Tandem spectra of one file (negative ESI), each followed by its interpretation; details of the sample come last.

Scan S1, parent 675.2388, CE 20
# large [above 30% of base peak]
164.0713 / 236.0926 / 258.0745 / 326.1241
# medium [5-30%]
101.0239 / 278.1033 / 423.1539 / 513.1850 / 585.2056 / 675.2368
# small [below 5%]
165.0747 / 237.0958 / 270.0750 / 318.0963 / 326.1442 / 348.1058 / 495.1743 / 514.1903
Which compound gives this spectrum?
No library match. No formula scored well. Neutral losses: C6H10O5 to 513.1850. Small ions: 101.0239 C4H5O3-.

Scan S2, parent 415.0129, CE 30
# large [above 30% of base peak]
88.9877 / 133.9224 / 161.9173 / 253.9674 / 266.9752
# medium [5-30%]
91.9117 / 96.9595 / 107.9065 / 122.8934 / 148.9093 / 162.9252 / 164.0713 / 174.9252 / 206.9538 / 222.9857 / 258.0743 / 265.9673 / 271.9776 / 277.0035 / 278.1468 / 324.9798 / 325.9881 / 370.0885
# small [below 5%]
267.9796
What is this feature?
Likely inorganic or metal-containing ion.

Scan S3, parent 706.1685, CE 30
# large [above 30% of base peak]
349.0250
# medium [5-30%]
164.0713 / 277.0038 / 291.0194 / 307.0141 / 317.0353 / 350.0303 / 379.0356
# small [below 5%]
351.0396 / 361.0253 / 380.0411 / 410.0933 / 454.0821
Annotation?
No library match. Ranked ion formulas (unconfirmed): C24H36NO23- (96% of fragment height). If C24H36NO23-: peaks explained: 379.0356 C9H15O16-, 361.0253 C9H13O15-, 349.0250 C8H13O15-, 317.0353 C8H13O13-, 307.0141 C6H11O14-, 291.0194 C6H11O13-, 277.0038 C5H9O13-, 164.0713 C9H10NO2-.

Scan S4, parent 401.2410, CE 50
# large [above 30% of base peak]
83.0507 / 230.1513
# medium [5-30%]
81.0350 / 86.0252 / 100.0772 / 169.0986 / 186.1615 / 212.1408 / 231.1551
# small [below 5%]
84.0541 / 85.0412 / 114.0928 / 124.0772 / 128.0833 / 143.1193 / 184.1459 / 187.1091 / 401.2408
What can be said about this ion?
Likely formula C18H34N4O6 ([M-H]-, ion C18H33N4O6-). This scan alone may not settle the call.
Peak assignments: 401.2408 = precursor; 230.1513 = C10H20N3O3-; 212.1408 = C10H18N3O2-; 186.1615 = C9H20N3O-; 169.0986 = C8H13N2O2-; 143.1193 = C7H15N2O-; 128.0833 = C5H10N3O-; 124.0772 = C7H10NO-; 100.0772 = C5H10NO-; 86.0252 = C3H4NO2-; 83.0507 = C5H7O-; 81.0350 = C5H5O-
Structure candidates for C18H34N4O6 [M-H]-, most likely first: O=C(CCCCC(=O)NCCNC(=O)CCCCC(=O)NCCO)NCCO (in silico), p=0.16; not listed, p=0.84

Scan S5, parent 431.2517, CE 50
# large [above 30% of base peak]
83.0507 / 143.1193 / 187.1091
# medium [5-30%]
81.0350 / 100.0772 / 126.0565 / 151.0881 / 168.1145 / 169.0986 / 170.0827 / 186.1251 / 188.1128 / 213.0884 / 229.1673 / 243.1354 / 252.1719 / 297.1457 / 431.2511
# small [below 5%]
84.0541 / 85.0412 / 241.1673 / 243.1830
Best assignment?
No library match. Ranked ion formulas (unconfirmed): C19H35N4O7- (90% of fragment height). Small ions: 151.0881 C8H11N2O-, 143.1193 C7H15N2O-, 126.0565 C6H8NO2-, 100.0772 C5H10NO-, 83.0507 C5H7O-, 81.0350 C5H5O-.

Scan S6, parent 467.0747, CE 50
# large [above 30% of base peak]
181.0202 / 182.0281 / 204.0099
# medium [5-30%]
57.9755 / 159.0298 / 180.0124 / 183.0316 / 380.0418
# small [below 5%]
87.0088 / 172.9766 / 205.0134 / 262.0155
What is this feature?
Ion formula probably C17H20N2NaO10S-. Likely class: Carboxylic acids and derivatives. This ion alone may not settle the call.
Peak assignments: 380.0418 = C14H15NNaO8S-; 262.0155 = C10H9NNaO4S-; 204.0099 = C8H7NNaO2S-; 182.0281 = C8H8NO2S-; 181.0202 = C8H7NO2S-•; 159.0298 = C6H7O5-; 57.9755 = CNS-

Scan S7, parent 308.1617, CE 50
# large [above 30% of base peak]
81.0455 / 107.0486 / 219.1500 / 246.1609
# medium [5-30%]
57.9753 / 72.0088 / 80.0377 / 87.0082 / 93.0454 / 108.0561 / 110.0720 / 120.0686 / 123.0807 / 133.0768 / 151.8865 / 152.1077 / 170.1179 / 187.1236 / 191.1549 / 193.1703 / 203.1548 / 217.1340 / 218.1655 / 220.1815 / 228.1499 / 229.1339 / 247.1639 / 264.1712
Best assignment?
Ion formula probably C15H22N3O4-. This scan alone may not settle the call.
Peak assignments: 264.1712 = C14H22N3O2-; 246.1609 = C14H20N3O-; 229.1339 = C14H17N2O-; 228.1499 = C14H18N3-; 220.1815 = C13H22N3-; 219.1500 = C13H19N2O-; 218.1655 = C13H20N3-; 217.1340 = C13H17N2O-; 203.1548 = C13H19N2-; 193.1703 = C12H21N2-; 191.1549 = C12H19N2-; 187.1236 = C12H15N2-; 170.1179 = C9H16NO2-; 152.1077 = C9H14NO-; 133.0768 = C8H9N2-; 123.0807 = C8H11O-; 120.0686 = C7H8N2-•; 110.0720 = C5H8N3-; 108.0561 = C5H6N3-; 107.0486 = C5H5N3-•; 93.0454 = C5H5N2-; 87.0082 = C3H3O3-; 81.0455 = C4H5N2-; 80.0377 = C4H4N2-•; 72.0088 = C2H2NO2-

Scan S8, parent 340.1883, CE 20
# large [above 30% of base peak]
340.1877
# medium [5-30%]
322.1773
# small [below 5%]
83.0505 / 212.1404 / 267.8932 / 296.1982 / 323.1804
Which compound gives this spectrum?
Ion formula probably C16H26N3O5-.
Peak assignments: 340.1877 = precursor; 322.1773 = C16H24N3O4-; 296.1982 = C15H26N3O3-; 212.1404 = C10H18N3O2-; 83.0505 = C5H7O-

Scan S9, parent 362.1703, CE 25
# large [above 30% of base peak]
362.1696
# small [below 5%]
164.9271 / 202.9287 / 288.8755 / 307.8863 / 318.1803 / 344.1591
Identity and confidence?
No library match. No formula scored well. Neutral losses: H2O to 344.1591, CO2 to 318.1803.

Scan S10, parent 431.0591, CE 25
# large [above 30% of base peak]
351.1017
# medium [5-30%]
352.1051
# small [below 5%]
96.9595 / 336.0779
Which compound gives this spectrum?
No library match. Ranked ion formulas (unconfirmed): C16H19N2O8S2- (77% of fragment height). The first would be C16H20N2O8S2 as [M-H]-. If C16H19N2O8S2-: fragment formulas: 351.1017 C16H19N2O5S-, 96.9595 HO4S-. Neutral losses: SO3 to 351.1017.

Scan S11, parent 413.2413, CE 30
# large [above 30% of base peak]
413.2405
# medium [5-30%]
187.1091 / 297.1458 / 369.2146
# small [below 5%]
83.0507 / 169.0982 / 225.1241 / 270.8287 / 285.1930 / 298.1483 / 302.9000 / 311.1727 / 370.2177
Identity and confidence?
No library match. Ranked ion formulas (unconfirmed): C19H33N4O6- (78% of fragment height). Small ions: 169.0982 C8H13N2O2-, 83.0507 C5H7O-.

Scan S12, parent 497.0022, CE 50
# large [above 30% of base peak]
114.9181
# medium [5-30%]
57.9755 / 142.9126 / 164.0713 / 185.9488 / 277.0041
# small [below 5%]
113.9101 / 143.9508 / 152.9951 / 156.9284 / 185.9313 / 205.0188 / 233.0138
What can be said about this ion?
Likely inorganic or metal-containing ion.

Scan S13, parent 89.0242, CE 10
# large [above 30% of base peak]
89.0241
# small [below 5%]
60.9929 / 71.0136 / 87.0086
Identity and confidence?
Ion formula probably C3H5O3-. The call may need more than this one scan.
Peak assignments: 89.0241 = precursor; 71.0136 = C3H3O2-; 60.9929 = CHO3-
Structure candidates for C3H6O3 [M-H]-, most likely first: Dihydroxyacetone, O=C(CO)CO, p=0.29; Lactic acid, CC(O)C(=O)O, p=0.08; 3-hydroxypropionic acid, O=C(O)CCO, p=0.04; not listed, p=0.59

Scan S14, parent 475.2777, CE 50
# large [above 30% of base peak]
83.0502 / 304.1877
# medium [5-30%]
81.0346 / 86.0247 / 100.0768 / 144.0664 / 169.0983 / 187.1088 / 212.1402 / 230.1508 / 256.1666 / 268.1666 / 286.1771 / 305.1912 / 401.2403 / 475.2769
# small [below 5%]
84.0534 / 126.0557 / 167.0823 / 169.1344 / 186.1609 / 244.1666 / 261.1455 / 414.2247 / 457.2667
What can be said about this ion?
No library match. Ranked ion formulas (unconfirmed): C21H39N4O8- (96% of fragment height). The first would be C21H40N4O8 as [M-H]-. If C21H39N4O8-: peaks explained: 414.2247 C19H32N3O7-, 401.2403 C18H33N4O6-, 304.1877 C13H26N3O5-, 286.1771 C13H24N3O4-, 268.1666 C13H22N3O3-, 261.1455 C11H21N2O5-, 256.1666 C12H22N3O3-, 244.1666 C11H22N3O3-, 230.1508 C10H20N3O3-, 212.1402 C10H18N3O2-, 187.1088 C8H15N2O3-, 186.1609 C9H20N3O-, 169.0983 C8H13N2O2-, 144.0664 C6H10NO3-, 100.0768 C5H10NO-, 86.0247 C3H4NO2-, 83.0502 C5H7O-, 81.0346 C5H5O-.

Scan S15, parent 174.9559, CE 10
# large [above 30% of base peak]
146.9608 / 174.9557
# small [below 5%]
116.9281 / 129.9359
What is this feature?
Likely inorganic or metal-containing ion.

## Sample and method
Source given for the study: Homo sapiens
Data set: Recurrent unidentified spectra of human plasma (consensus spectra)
